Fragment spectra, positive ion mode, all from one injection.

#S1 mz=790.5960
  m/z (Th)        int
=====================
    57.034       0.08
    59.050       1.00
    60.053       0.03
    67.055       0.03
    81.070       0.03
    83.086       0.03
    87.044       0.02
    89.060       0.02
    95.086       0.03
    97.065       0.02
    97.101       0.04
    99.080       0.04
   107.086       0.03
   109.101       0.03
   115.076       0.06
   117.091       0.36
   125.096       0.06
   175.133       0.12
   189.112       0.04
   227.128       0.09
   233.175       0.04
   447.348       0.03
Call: Fragments with one fitting formula: 59.050 C3H7O+, 57.034 C3H5O+. No confident formula. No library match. It comes off at 245 s.

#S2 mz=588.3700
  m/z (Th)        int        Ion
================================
    55.055       0.16    C4H7+
    59.050       0.27   C3H7O+
    67.055       0.30    C5H7+
    81.070       0.35    C6H9+
    83.049       0.19   C5H7O+
    83.086       0.20   C6H11+
    89.060       0.25  C4H9O2+
    93.070       0.36    C7H9+
    95.086       0.32   C7H11+
    97.101       0.40   C7H13+
   107.086       0.36   C8H11+
   109.101       0.47   C8H13+
   119.086       0.17   C9H11+
   121.101       0.20
   123.080       0.20
   125.096       0.71
   163.112       0.16 C11H15O+
   189.112       0.44 C9H17O4+
   227.128       1.00 C12H19O4+
   245.138       0.30 C12H21O5+
   399.238       0.20 C21H35O7+
   447.348       0.17 C28H47O4+
Call: Ion C30H54NO10+, likely [M+NH4]+ of C30H50O10; structure open. Estimated probability 0.84. It comes off at 246 s.

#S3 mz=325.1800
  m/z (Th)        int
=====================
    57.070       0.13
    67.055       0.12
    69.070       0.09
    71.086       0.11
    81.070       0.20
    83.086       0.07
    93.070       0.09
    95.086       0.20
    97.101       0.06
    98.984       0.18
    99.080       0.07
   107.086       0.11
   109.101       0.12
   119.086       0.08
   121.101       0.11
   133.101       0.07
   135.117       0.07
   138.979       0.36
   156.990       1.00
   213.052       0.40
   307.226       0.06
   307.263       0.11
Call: Reads as metal adduct ion. Estimated probability 0.69. It comes off at 246 s.

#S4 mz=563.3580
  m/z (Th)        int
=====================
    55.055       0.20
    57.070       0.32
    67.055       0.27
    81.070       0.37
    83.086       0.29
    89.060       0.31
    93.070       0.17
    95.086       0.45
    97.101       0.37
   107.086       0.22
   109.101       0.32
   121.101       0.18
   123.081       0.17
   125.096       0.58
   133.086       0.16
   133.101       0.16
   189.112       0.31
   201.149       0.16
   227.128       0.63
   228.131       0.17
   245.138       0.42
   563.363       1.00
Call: Fragments with one fitting formula: 133.101 C10H13+, 109.101 C8H13+, 107.086 C8H11+, 97.101 C7H13+, 95.086 C7H11+, 93.070 C7H9+, 89.060 C4H9O2+, 83.086 C6H11+, 81.070 C6H9+, 67.055 C5H7+, 57.070 C4H9+, 55.055 C4H7+. Often a marker: 89.060 (polyethylene glycol unit); isomers are possible. Tentative formulas, best first: C32H51O8+ 0.39. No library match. It comes off at 246 s.

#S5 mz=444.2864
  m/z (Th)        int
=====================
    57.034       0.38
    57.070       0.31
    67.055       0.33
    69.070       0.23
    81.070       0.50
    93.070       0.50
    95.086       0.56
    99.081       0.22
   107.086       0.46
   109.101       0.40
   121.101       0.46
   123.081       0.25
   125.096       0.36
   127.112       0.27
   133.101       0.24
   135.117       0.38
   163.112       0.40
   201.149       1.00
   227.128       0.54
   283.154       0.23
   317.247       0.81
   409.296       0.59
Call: Fragments with one fitting formula: 135.117 C10H15+, 133.101 C10H13+, 109.101 C8H13+, 107.086 C8H11+, 95.086 C7H11+, 93.070 C7H9+, 81.070 C6H9+, 69.070 C5H9+, 67.055 C5H7+, 57.070 C4H9+, 57.034 C3H5O+. No confident formula. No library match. It comes off at 246 s.

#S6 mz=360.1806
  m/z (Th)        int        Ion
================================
   105.033       0.49   C7H5O+
   106.037       0.04
   163.075       1.00 C10H11O2+
   164.079       0.11
Call: Tentatively Di(propylene glycol) dibenzoate, CC(COCC(C)OC(=O)c1ccccc1)OC(=O)c1ccccc1 (C20H22O5, [M+NH4]+). Likely class: Benzene and substituted derivatives. Estimated probability 0.63. It comes off at 247 s.
Possible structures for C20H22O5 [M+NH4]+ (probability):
Di(propylene glycol) dibenzoate, CC(COCC(C)OC(=O)c1ccccc1)OC(=O)c1ccccc1: 0.63
2-(2-benzoyloxypropoxy)propyl benzoate, CC(COC(=O)c1ccccc1)OCC(C)OC(=O)c1ccccc1: 0.14
2-(1-benzoyloxypropan-2-yloxy)propyl benzoate, CC(COC(=O)c1ccccc1)OC(C)COC(=O)c1ccccc1: 0.06
3-(3-benzoyloxypropoxy)propyl benzoate, O=C(OCCCOCCCOC(=O)c1ccccc1)c1ccccc1: 0.04
none of these: 0.13

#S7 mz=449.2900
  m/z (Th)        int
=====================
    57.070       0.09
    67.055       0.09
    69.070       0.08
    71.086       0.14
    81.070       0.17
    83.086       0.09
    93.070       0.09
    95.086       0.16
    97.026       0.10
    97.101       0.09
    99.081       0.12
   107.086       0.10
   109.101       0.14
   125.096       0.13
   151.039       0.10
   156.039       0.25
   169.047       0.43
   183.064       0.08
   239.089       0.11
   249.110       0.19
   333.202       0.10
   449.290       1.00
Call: Fragments with one fitting formula: 109.101 C8H13+, 107.086 C8H11+, 97.101 C7H13+, 95.086 C7H11+, 93.070 C7H9+, 83.086 C6H11+, 81.070 C6H9+, 71.086 C5H11+, 69.070 C5H9+, 67.055 C5H7+, 57.070 C4H9+. No confident formula. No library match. It comes off at 247 s.

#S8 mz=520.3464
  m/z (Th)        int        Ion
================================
    55.055       0.13    C4H7+
    67.055       0.14    C5H7+
    71.086       0.40   C5H11+
    81.070       0.16    C6H9+
    83.086       0.21   C6H11+
    93.070       0.11    C7H9+
    95.086       0.12   C7H11+
    97.101       0.56   C7H13+
    99.081       0.61  C6H11O+
   107.086       0.21   C8H11+
   109.101       0.13   C8H13+
   125.096       1.00
   135.080       0.11  C9H11O+
   143.107       0.21 C8H15O2+
   171.102       0.20 C9H15O3+
   189.112       0.85 C9H17O4+
   227.128       1.00 C12H19O4+
   228.131       0.13
   245.138       0.95 C12H21O5+
   315.217       0.45 C17H31O5+
   485.311       0.38 C26H45O8+
   486.312       0.11
Call: Ion C26H50NO9+, likely [M+NH4]+ of C26H46O9; structure open. Estimated probability 0.78. It comes off at 247 s.

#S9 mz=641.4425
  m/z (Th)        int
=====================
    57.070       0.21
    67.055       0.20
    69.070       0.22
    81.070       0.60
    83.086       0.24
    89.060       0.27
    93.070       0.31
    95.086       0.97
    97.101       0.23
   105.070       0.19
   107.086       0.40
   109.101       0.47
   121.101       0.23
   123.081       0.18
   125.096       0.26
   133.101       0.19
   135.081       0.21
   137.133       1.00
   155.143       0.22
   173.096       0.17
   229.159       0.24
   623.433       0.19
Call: Neutral losses: H2O to 623.433. Fragments with one fitting formula: 137.133 C10H17+, 133.101 C10H13+, 109.101 C8H13+, 107.086 C8H11+, 105.070 C8H9+, 97.101 C7H13+, 95.086 C7H11+, 93.070 C7H9+, 89.060 C4H9O2+, 83.086 C6H11+, 81.070 C6H9+, 69.070 C5H9+, 67.055 C5H7+, 57.070 C4H9+. Often a marker: 89.060 (polyethylene glycol unit); isomers are possible. No confident formula. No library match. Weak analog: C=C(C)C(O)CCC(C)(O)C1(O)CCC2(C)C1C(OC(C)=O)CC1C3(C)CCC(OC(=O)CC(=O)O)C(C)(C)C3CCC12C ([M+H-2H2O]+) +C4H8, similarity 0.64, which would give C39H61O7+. It comes off at 247 s.

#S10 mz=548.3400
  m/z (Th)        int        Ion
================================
    57.070       0.56    C4H9+
    67.055       0.31    C5H7+
    69.070       0.25    C5H9+
    81.070       0.31    C6H9+
    83.086       0.35   C6H11+
    93.070       0.21    C7H9+
    95.086       0.31   C7H11+
    97.101       0.37   C7H13+
   107.086       0.30   C8H11+
   109.101       0.49   C8H13+
   125.096       0.72
   127.112       0.42  C8H15O+
   143.070       0.22 C7H11O3+
   189.112       0.39 C9H17O4+
   199.097       0.27 C10H15O4+
   201.149       0.72 C11H21O3+
   227.128       1.00 C12H19O4+
   343.211       0.19 C18H31O6+
   355.248       0.49 C20H35O5+
   371.243       0.28 C20H35O6+
   387.201       0.24 C19H31O8+
   395.280       0.31 C23H39O5+
Call: Ion formula probably C27H50NO10+. It comes off at 247 s.

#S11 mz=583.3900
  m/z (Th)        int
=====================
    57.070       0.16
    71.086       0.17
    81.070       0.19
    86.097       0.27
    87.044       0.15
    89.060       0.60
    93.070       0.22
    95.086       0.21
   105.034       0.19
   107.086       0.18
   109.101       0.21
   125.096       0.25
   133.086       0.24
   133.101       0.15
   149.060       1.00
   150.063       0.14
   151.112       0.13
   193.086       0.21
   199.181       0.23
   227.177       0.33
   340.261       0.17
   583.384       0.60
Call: Fragments with one fitting formula: 133.101 C10H13+, 109.101 C8H13+, 107.086 C8H11+, 95.086 C7H11+, 93.070 C7H9+, 89.060 C4H9O2+, 87.044 C4H7O2+, 86.097 C5H12N+, 81.070 C6H9+, 71.086 C5H11+, 57.070 C4H9+. Often a marker: 89.060 (polyethylene glycol unit), 86.097 (leucine or isoleucine immonium); isomers are possible. No confident formula. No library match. It comes off at 248 s.

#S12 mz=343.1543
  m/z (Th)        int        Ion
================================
   105.034       0.76   C7H5O+
   106.037       0.05
   163.076       1.00 C10H11O2+
   164.079       0.11
Call: Tentatively Di(propylene glycol) dibenzoate, CC(COCC(C)OC(=O)c1ccccc1)OC(=O)c1ccccc1 (C20H22O5, [M+H]+). Likely class: Benzene and substituted derivatives. Estimated probability 0.61. It comes off at 248 s.
Possible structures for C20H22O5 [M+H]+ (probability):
Di(propylene glycol) dibenzoate, CC(COCC(C)OC(=O)c1ccccc1)OC(=O)c1ccccc1: 0.61
2-(2-benzoyloxypropoxy)propyl benzoate, CC(COC(=O)c1ccccc1)OCC(C)OC(=O)c1ccccc1: 0.11
3-(3-benzoyloxypropoxy)propyl benzoate, O=C(OCCCOCCCOC(=O)c1ccccc1)c1ccccc1: 0.10
2-(1-benzoyloxypropan-2-yloxy)propyl benzoate, CC(COC(=O)c1ccccc1)OC(C)COC(=O)c1ccccc1: 0.09
none of these: 0.09

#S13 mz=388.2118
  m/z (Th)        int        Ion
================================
    67.055       0.45    C5H7+
    69.070       0.25    C5H9+
    71.086       0.33   C5H11+
    79.054       0.18    C6H7+
    81.070       0.70    C6H9+
    83.086       0.19   C6H11+
    93.070       0.35    C7H9+
    95.086       0.77   C7H11+
    97.101       0.26   C7H13+
    99.081       0.29  C6H11O+
   107.086       0.34   C8H11+
   109.101       0.53   C8H13+
   121.101       0.29
   123.117       0.24   C9H15+
   125.096       0.23
   135.117       0.37  C10H15+
   147.117       0.20  C11H15+
   163.075       0.30 C10H11O2+
   261.221       0.36
   279.232       0.49
   353.269       1.00
   354.272       0.25
Call: Ion formula probably C22H30NO5+. A better scan would help confirm this. Estimated probability 0.82. It comes off at 249 s.

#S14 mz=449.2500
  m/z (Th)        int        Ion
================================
    71.086       0.03
    81.070       0.03
    93.070       0.02
    95.086       0.04
    99.080       0.03
   105.034       0.43   C7H5O+
   106.037       0.04
   107.086       0.02
   109.101       0.03
   125.096       0.03
   149.060       0.45  C9H9O2+
   150.063       0.06
   163.076       1.00 C10H11O2+
   164.079       0.14
   165.090       0.03
   307.151       0.05 C15H24NaO5+
   333.203       0.02
Call: Ion formula probably C23H38NaO7+. This ion alone may not settle the call. Estimated probability 0.66. It comes off at 249 s.

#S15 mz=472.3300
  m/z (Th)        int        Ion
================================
    57.070       0.14    C4H9+
    60.045       0.14
    67.055       0.15    C5H7+
    69.070       0.19    C5H9+
    71.086       0.16   C5H11+
    81.070       0.34    C6H9+
    83.086       0.20   C6H11+
    91.054       0.26    C7H7+
    93.070       1.00    C7H9+
    95.049       0.19   C6H7O+
    95.086       0.34   C7H11+
    97.065       0.15   C6H9O+
    97.101       0.19   C7H13+
   107.086       0.27   C8H11+
   109.101       0.23   C8H13+
   111.080       0.32  C7H11O+
   119.086       0.14   C9H11+
   121.101       0.15
   125.096       0.33
   133.101       0.14  C10H13+
   135.117       0.14  C10H15+
   143.107       0.13 C8H15O2+
Call: Ion formula probably C25H46NO7+. The call may need more than this one scan. Estimated probability 0.56. It comes off at 249 s.

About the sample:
Sample origin: Homo sapiens
Instrument: Q Exactive
Study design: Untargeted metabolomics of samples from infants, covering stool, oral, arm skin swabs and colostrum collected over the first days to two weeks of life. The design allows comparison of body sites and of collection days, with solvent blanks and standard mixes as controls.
Material: arm skin swab
Method: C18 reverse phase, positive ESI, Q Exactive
Extract: ethanol-water (9:1)
Keywords: SEED, untargeted metabolomics, fecal
